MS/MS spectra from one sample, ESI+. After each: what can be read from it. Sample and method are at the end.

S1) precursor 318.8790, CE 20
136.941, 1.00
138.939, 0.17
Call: Reads as inorganic or metal-containing ion. This scan alone may not settle the call. The spectrum may be mixed. Retention 18.5 min.

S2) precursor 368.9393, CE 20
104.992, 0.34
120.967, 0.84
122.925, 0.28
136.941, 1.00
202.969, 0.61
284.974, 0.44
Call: Reads as inorganic or metal-containing ion. Retention 18.5 min.

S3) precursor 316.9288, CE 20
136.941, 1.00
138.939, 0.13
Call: Reads as inorganic or metal-containing ion. Retention 18.5 min.

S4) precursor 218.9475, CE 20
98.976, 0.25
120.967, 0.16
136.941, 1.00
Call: Reads as inorganic or metal-containing ion. This scan alone may not settle the call. Retention 18.6 min.

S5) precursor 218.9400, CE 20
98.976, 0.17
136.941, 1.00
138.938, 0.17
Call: Reads as inorganic or metal-containing ion. This scan alone may not settle the call. Retention 18.6 min.

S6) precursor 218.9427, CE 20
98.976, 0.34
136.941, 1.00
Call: Reads as inorganic or metal-containing ion. Retention 18.7 min.

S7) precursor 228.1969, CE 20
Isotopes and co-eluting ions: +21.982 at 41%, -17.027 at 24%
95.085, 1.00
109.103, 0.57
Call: The ion is C13H26NO2+. This scan alone may not settle the call. Retention 27.3 min.
Peak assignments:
95.085 C7H11+

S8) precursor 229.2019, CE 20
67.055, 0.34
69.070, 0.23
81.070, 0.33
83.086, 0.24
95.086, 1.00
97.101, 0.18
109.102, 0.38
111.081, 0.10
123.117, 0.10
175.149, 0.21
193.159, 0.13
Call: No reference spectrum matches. Tentative formulas, best first: C11H25N4O+ (92% of fragment height). Retention 27.5 min.

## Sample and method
Species: Homo sapiens
Mass spectrometer: Bruker Impact II QqTOF
Material: serum
Clinical group: decompensated NAFLD-related cirrhosis
Method: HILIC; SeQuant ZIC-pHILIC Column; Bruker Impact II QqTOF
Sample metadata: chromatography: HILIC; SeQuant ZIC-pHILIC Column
Dataset: Cirrhosis-related metabolomics study
